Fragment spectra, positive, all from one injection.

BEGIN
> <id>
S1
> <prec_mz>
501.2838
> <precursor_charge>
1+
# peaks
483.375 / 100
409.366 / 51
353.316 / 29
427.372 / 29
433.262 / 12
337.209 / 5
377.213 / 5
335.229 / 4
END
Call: Ion formula probably C29H41O7+. This scan alone may not settle the call. Much of the strong signal is not assigned to this ion. tR 439 s.

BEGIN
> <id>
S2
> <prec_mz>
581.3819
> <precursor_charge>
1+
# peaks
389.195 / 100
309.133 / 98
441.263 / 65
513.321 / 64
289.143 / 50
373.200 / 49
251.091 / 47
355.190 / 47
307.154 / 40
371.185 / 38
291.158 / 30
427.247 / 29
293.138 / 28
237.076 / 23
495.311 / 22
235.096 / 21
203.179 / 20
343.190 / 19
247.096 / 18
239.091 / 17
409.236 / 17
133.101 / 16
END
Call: Ion formula probably C36H53O6+. tR 439 s.

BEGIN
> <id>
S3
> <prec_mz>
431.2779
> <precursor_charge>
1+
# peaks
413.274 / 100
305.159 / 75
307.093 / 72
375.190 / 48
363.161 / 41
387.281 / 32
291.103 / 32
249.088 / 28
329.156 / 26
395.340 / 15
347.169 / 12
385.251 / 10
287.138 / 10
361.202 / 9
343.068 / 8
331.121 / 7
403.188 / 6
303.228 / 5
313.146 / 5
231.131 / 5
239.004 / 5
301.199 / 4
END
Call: Ion formula probably C26H39O5+. This scan alone may not settle the call. Much of the strong signal is not assigned to this ion. tR 445 s.

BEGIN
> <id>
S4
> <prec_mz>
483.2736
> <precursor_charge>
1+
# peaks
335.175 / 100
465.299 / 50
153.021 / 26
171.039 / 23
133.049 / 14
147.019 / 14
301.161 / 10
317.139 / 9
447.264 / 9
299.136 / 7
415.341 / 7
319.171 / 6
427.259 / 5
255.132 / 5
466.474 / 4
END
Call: Ion formula probably C29H39O6+. This ion alone may not settle the call. Much of the strong signal is not assigned to this ion. tR 441 s.

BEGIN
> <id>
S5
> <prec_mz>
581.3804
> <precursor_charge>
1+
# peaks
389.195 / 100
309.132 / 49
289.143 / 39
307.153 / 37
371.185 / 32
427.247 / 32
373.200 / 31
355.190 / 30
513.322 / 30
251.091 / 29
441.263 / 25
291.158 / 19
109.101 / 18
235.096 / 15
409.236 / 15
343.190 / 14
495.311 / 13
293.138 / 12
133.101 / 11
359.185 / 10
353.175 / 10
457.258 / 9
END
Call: Fragments: 389.195 C22H29O6+, 309.132 C16H21O6+, 289.143 C17H21O4+. Ion formula probably C36H53O6+. tR 448 s.

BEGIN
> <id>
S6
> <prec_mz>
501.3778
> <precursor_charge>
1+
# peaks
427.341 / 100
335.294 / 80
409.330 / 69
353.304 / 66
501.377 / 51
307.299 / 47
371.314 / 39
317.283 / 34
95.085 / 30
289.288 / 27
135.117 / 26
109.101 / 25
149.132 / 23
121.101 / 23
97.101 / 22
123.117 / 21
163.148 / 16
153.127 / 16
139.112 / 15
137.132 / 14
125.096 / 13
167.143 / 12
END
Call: Formula candidates: C28H53O7+ (95% of fragment height); C29H49N4O3+ (100% of fragment height). The first would be C28H52O7 as [M+H]+. Under C28H53O7+: fragment formulas: 427.341 C25H47O5+, 409.330 C25H45O4+, 335.294 C22H39O2+. tR 448 s.

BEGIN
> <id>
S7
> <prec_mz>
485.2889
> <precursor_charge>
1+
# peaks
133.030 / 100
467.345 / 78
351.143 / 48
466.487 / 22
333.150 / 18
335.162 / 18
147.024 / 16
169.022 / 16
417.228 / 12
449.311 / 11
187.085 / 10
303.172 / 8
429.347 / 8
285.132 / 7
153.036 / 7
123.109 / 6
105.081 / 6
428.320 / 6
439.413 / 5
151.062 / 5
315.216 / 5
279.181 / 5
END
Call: Losses from the precursor: HCl to 449.311, C5H8 to 417.228. tR 445 s.

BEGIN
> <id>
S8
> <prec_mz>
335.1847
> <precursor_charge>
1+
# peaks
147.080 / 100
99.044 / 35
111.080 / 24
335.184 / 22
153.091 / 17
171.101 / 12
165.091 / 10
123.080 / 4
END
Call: Peaks explained: 147.080 C10H11O+, 99.044 C5H7O2+. Ion formula probably C19H27O5+. tR 443 s.

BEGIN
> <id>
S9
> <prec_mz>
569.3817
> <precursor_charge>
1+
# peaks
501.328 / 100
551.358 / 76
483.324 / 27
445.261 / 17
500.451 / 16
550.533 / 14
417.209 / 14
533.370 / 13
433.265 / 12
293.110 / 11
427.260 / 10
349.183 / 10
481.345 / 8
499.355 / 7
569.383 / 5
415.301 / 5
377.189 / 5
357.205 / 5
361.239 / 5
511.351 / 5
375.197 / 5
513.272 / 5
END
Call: Ion formula probably C35H53O6+. This scan alone may not settle the call. Much of the strong signal is not assigned to this ion. tR 449 s.

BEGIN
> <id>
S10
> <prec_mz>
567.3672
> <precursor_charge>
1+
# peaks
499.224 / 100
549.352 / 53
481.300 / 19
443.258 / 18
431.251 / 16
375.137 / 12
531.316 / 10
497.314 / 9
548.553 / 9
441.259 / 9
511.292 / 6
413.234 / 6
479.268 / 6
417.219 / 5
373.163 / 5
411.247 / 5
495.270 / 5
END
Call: Composition C35H51O6+; not identified further. This scan alone may not settle the call. Much of the strong signal is not assigned to this ion. tR 441 s.

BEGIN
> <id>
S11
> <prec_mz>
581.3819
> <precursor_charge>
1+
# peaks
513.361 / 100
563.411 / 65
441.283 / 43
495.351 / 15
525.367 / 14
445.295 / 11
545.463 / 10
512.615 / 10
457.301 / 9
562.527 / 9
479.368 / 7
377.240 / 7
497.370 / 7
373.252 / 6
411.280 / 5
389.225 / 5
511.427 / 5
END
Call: Ion formula probably C36H53O6+. This scan alone may not settle the call. Much of the strong signal is not assigned to this ion. tR 439 s.

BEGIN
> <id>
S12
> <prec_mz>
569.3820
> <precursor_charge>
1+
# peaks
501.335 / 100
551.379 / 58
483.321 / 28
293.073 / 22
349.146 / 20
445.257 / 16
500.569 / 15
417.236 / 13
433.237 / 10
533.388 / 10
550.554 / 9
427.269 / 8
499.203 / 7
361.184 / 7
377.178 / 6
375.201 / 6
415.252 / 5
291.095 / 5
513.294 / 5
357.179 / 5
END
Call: Ion formula probably C35H53O6+. This scan alone may not settle the call. tR 439 s.

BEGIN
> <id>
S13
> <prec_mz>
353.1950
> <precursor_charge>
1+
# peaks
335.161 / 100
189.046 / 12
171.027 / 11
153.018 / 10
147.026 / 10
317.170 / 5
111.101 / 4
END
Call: Composition C19H29O6+; not identified further. This scan alone may not settle the call. Much of the strong signal is not assigned to this ion. tR 447 s.

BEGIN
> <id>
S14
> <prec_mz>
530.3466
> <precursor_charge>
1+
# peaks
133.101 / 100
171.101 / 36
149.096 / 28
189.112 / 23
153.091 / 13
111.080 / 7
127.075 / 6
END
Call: Likely formula C31H44O6 ([M+NH4]+, ion C31H48NO6+). tR 451 s.

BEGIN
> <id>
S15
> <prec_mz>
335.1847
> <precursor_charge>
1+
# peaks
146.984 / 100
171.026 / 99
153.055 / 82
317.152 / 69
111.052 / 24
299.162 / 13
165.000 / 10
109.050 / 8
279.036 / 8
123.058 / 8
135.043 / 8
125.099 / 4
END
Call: Composition C19H27O5+; not identified further. This ion alone may not settle the call. Much of the strong signal is not assigned to this ion. tR 443 s.

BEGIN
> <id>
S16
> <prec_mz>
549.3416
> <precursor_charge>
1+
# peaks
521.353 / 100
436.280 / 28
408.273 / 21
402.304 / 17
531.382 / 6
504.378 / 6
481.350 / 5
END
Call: Composition C32H45N4O4+; not identified further. This scan alone may not settle the call. tR 439 s.

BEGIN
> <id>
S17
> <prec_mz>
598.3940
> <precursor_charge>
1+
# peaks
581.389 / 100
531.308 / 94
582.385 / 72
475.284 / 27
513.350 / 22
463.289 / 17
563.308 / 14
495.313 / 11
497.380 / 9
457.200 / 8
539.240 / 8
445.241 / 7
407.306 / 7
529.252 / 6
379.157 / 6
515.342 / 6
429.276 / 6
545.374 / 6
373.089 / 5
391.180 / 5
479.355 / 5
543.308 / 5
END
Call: Composition C32H56NO9+; not identified further. This scan alone may not settle the call. Much of the strong signal is not assigned to this ion. tR 447 s.

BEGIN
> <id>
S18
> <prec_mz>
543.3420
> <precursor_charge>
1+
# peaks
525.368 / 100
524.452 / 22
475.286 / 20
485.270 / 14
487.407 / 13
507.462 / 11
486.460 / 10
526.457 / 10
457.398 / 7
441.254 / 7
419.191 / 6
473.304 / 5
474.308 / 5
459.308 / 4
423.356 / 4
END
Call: Ion formula probably C31H47N2O6+. This scan alone may not settle the call. Much of the strong signal is not assigned to this ion. tR 450 s.

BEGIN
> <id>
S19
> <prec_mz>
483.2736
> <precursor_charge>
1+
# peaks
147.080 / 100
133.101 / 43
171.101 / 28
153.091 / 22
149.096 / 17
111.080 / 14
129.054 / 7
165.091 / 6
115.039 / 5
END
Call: Assigned ions: 147.080 C10H11O+, 133.101 C10H13+. Ion formula probably C29H39O6+. tR 441 s.
Chance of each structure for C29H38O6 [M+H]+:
  C=CCC1OC(c2ccc(CCC)cc2)OC2C(C(O)CO)OC(c3ccc(CCC)cc3)OC12, p=0.11
  other, p=0.89

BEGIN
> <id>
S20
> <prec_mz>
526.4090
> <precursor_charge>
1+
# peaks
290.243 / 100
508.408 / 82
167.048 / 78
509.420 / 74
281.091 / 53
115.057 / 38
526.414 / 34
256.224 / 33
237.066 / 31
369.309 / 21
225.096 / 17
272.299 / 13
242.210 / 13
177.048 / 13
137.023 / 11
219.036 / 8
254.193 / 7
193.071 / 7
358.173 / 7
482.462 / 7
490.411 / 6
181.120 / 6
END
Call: Ion formula probably C30H56NO6+. This scan alone may not settle the call. tR 444 s.

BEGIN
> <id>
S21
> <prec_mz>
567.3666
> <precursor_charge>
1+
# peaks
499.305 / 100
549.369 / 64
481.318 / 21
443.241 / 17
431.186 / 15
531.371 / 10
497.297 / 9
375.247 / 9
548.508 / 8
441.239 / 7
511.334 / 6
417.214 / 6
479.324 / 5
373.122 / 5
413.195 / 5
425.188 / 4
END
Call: Likely formula C35H50O6 ([M+H]+, ion C35H51O6+). This scan alone may not settle the call. tR 450 s.

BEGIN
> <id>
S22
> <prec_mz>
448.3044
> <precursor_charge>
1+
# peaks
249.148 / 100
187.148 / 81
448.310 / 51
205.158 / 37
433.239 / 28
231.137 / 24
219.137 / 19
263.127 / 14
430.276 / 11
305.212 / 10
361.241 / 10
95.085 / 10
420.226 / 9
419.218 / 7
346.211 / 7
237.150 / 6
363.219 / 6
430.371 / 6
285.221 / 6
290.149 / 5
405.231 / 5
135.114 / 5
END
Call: Fragments: 249.148 C15H21O3+, 231.137 C15H19O2+, 205.158 C14H21O+, 187.148 C14H19+. Ion formula probably C26H42NO5+. tR 437 s.

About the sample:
Source given for the study: soil microbial community
Acquired on: LTQ Orbitrap Velos Pro
Preparation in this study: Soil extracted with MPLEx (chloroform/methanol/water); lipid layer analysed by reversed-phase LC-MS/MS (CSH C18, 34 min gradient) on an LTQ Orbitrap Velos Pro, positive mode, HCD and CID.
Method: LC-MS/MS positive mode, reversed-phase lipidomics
Time: 90 min after wet-up
Material: arid grassland soil
Treatment: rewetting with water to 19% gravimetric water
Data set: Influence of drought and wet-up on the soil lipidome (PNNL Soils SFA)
Keywords: soil lipidomics, drought, wet-up
